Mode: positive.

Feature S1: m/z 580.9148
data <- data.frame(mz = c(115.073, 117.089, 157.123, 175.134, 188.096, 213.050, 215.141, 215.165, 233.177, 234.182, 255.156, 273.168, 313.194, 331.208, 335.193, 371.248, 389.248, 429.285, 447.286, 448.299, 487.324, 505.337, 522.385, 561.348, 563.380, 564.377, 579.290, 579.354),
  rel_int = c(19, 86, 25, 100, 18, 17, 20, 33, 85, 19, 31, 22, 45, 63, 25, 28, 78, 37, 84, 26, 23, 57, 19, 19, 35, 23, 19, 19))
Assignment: Fragments with one fitting formula: 157.123 C9H17O2+. No confident formula. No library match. Eluted at 9.7 min.

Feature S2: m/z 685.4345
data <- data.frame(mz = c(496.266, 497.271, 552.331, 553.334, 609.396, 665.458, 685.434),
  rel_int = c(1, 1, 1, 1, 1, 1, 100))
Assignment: Tentative composition C42H63NaO4P+. Another ion of the same compound would help confirm this. Eluted at 9.8 min.

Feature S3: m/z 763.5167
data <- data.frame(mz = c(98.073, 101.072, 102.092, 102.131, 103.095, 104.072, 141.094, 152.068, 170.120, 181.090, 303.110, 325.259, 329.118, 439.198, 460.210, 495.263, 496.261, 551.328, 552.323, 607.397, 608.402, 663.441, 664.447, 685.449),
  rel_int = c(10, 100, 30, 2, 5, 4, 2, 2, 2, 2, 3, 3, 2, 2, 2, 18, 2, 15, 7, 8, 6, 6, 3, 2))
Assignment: Fragments with one fitting formula: 102.092 C5H12NO+, 101.072 C4H9N2O+. No confident formula. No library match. Eluted at 9.8 min.

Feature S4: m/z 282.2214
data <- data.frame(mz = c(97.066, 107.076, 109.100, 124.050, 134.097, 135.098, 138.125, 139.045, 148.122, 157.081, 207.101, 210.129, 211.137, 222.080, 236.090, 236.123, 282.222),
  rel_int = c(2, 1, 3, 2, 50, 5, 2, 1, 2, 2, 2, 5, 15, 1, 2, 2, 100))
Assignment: Likely formula C20H27N ([M+H]+, ion C20H28N+). This scan alone may not settle the call. Eluted at 9.8 min.
Peaks:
- 134.097 C9H12N+
- 210.129 C15H16N+ (loss of C5H12)
- 282.222 precursor
Candidates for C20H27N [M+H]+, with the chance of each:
- N-phenyl-4-(2,4,4-trimethylpentan-2-yl)aniline, CC(C)(C)CC(C)(C)c1ccc(Nc2ccccc2)cc1: 17%
- DBDPA, CC(C)(C)c1ccc(Nc2ccc(C(C)(C)C)cc2)cc1: 13%
- N-butan-2-yl-2,4,6-trimethyl-N-(4-methylphenyl)aniline, CCC(C)N(c1ccc(C)cc1)c1c(C)cc(C)cc1C: 4%
- none of these: 66%

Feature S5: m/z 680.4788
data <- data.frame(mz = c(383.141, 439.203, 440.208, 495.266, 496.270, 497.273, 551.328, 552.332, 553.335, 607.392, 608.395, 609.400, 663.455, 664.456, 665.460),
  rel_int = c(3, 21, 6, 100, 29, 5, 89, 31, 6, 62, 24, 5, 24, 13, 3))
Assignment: [M+NH4]+ of C42H63O4P, probably Tris(2,4-di-tert-butylphenyl)phosphate, CC(C)(C)c1ccc(OP(=O)(Oc2ccc(C(C)(C)C)cc2C(C)(C)C)Oc2ccc(C(C)(C)C)cc2C(C)(C)C)c(C(C)(C)C)c1. Class: Organic phosphoric acids and derivatives. Eluted at 9.9 min.
Peaks:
- 439.203 C26H32O4P+
- 495.266 C30H40O4P+
- 551.328 C34H48O4P+
- 607.392 C38H56O4P+ (loss of C4H11N)
- 663.455 C42H64O4P+ (loss of NH3)
Candidates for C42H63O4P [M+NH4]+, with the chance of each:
- Tris(2,4-di-tert-butylphenyl)phosphate, CC(C)(C)c1ccc(OP(=O)(Oc2ccc(C(C)(C)C)cc2C(C)(C)C)Oc2ccc(C(C)(C)C)cc2C(C)(C)C)c(C(C)(C)C)c1: 80%
- none of these: 20%

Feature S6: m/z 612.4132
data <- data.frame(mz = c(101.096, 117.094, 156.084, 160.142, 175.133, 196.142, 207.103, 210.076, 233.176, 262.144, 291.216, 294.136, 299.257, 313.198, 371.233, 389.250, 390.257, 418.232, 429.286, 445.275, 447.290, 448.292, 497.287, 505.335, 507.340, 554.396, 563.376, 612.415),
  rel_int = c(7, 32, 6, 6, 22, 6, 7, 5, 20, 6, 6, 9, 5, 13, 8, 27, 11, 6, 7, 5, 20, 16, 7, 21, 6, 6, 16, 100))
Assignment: Fragments with one fitting formula: 101.096 C6H13O+. No confident formula. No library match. Eluted at 9.9 min.

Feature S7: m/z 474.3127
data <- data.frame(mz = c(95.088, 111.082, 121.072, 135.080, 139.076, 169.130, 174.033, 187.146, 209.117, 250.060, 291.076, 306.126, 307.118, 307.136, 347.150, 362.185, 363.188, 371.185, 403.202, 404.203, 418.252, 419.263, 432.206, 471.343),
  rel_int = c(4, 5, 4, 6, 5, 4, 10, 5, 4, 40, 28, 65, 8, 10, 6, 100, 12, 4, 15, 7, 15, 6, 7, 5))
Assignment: Tentative composition C28H45NO3P+. This scan alone may not settle the call. Eluted at 10.0 min.

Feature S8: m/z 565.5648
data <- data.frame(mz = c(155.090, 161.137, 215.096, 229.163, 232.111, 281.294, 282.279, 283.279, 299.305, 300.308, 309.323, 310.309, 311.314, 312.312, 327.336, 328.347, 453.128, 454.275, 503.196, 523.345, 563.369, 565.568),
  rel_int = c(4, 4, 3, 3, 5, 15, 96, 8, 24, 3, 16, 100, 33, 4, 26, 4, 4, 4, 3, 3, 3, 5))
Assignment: Composition C36H73N2O2+; not identified further. Class: Fatty Acyls. This scan alone may not settle the call. Eluted at 10.1 min.
Peaks:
- 281.294 C18H37N2+
- 282.279 C18H36NO+
- 299.305 C18H39N2O+
- 327.336 C20H43N2O+
- 565.568 precursor

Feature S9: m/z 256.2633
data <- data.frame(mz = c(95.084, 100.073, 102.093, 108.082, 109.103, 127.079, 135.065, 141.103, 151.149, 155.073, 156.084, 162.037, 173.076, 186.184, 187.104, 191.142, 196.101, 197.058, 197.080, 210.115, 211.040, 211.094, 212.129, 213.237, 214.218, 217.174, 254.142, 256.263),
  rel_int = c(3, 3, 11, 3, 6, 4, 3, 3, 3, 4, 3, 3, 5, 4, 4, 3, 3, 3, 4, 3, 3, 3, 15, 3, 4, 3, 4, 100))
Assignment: Tentative composition C16H34NO+. This scan alone may not settle the call. Eluted at 10.1 min.

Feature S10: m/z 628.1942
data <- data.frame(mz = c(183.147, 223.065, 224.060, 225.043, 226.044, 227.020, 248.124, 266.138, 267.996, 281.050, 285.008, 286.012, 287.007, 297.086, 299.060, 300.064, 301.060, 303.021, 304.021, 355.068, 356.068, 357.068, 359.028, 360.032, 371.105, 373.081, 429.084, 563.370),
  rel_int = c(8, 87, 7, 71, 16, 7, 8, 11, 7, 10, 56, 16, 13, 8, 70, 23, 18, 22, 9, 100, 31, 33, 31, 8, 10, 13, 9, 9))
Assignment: Likely siloxane background ion. Eluted at 10.1 min.

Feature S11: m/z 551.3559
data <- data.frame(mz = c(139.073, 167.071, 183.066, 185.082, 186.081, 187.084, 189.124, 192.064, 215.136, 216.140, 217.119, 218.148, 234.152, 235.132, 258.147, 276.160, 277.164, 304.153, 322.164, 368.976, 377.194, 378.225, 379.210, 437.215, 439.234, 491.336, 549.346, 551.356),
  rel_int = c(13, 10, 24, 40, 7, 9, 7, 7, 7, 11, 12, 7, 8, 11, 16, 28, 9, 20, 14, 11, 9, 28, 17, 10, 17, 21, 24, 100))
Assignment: Mass differences fit C2H4O2 to 491.336. No confident formula. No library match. Eluted at 10.1 min.

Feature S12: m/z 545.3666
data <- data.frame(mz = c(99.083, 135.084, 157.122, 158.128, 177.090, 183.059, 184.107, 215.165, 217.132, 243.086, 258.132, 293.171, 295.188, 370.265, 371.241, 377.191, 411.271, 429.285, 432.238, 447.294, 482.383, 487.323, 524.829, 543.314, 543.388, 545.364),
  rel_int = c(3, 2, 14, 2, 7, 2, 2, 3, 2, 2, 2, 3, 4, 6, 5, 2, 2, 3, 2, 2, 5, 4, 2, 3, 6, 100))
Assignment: Tentative composition C27H54NaO9+. Another ion of the same compound would help confirm this. Eluted at 10.2 min.

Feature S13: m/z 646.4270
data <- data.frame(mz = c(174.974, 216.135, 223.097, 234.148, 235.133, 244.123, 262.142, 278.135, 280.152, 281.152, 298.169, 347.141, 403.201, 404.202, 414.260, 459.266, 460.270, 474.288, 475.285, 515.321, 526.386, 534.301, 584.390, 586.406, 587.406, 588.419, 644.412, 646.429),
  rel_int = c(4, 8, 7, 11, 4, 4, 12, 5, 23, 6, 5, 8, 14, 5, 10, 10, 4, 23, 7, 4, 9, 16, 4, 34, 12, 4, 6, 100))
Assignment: Tentative composition C35H61NNaO8+. Eluted at 10.2 min.

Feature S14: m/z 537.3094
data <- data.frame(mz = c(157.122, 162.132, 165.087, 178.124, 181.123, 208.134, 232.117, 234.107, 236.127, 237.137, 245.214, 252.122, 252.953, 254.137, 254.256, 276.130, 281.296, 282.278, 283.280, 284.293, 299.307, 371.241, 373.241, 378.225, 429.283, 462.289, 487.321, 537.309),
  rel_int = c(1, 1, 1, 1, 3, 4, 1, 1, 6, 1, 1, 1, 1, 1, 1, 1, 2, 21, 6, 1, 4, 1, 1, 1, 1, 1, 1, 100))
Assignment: Tentative composition C31H47NaO4P+. Another ion of the same compound would help confirm this. Eluted at 10.3 min.

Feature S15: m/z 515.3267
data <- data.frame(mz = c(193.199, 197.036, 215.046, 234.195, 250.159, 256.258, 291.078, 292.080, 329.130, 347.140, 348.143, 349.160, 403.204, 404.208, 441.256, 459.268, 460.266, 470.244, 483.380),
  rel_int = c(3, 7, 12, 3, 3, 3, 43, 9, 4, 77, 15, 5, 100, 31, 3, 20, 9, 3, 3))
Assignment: Likely formula C31H47O4P ([M+H]+, ion C31H48O4P+). Eluted at 10.3 min.
Peaks:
- 197.036 C9H10O3P+
- 291.078 C15H16O4P+
- 347.140 C19H24O4P+
- 403.204 C23H32O4P+
- 459.268 C27H40O4P+ (loss of C4H8)
Candidates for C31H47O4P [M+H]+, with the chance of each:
- CC(=O)CP(=O)(Oc1ccc(C(C)(C)C)cc1C(C)(C)C)Oc1ccc(C(C)(C)C)cc1C(C)(C)C (in silico): 6%
- CC(C)(C)c1cc2c(c(C(C)(C)C)c1)OP(=O)(O)Oc1c(cc(C(C)(C)C)cc1C(C)(C)C)CCC2: 6%
- none of these: 88%

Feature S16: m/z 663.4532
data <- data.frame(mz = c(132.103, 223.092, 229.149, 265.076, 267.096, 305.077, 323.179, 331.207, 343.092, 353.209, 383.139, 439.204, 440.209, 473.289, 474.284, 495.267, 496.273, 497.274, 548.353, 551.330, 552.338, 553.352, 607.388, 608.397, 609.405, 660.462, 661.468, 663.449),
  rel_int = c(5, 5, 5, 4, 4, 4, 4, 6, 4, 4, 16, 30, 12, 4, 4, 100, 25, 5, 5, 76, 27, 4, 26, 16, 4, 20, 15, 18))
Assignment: [M+H]+ of C42H63O4P, probably Tris(2,4-di-tert-butylphenyl)phosphate, CC(C)(C)c1ccc(OP(=O)(Oc2ccc(C(C)(C)C)cc2C(C)(C)C)Oc2ccc(C(C)(C)C)cc2C(C)(C)C)c(C(C)(C)C)c1. Class: Organic phosphoric acids and derivatives. Eluted at 10.4 min.
Peaks:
- 331.207 C24H27O+
- 439.204 C26H32O4P+
- 495.267 C30H40O4P+
- 551.330 C34H48O4P+
- 552.338 C34H49O4P+•
- 608.397 C38H57O4P+•
- 609.405 C38H58O4P+ (loss of C4H6)
- 663.449 precursor
Candidates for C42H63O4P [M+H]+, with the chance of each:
- Tris(2,4-di-tert-butylphenyl)phosphate, CC(C)(C)c1ccc(OP(=O)(Oc2ccc(C(C)(C)C)cc2C(C)(C)C)Oc2ccc(C(C)(C)C)cc2C(C)(C)C)c(C(C)(C)C)c1: 81%
- none of these: 19%

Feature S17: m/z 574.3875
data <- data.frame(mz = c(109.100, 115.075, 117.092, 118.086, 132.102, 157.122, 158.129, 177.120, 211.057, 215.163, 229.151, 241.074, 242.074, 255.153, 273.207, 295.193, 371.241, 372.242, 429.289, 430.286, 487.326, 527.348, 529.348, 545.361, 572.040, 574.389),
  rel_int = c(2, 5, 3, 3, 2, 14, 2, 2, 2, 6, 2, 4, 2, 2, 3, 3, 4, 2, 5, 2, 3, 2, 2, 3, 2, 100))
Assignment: Fragments with one fitting formula: 158.129 C7H16N3O+, 132.102 C6H14NO2+, 118.086 C5H12NO2+, 117.092 C6H13O2+, 115.075 C6H11O2+. No confident formula. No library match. Eluted at 10.4 min.

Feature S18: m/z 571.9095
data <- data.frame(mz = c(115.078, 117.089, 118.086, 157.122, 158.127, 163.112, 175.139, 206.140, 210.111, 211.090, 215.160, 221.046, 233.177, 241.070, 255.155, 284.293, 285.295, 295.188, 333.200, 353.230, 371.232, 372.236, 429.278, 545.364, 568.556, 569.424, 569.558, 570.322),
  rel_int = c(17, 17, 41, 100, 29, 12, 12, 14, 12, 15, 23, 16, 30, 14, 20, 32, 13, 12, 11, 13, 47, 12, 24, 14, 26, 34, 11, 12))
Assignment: Fragments with one fitting formula: 163.112 C11H15O+, 157.122 C9H17O2+. No confident formula. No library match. Eluted at 10.4 min.

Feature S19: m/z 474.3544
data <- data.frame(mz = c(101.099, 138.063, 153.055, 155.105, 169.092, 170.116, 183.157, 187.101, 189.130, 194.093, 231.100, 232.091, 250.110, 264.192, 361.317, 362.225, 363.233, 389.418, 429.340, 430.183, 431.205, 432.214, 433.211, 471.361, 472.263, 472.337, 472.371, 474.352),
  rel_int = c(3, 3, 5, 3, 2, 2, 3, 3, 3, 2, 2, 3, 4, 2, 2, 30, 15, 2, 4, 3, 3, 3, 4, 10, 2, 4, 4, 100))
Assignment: Fragments with one fitting formula: 153.055 C8H9O3+. No confident formula. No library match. Eluted at 10.4 min.

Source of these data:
Source: Staphylococcus aureus
Mass spectrometer: maXis
Sample: setting: anaerobic; medium: BHI with XAD16; treatment: monoculture; method: C18 reversed phase, maXis Q-TOF, ESI positive; material: culture XAD16 extract; strain: JE2; extract: methanol-water (4:1)
Study: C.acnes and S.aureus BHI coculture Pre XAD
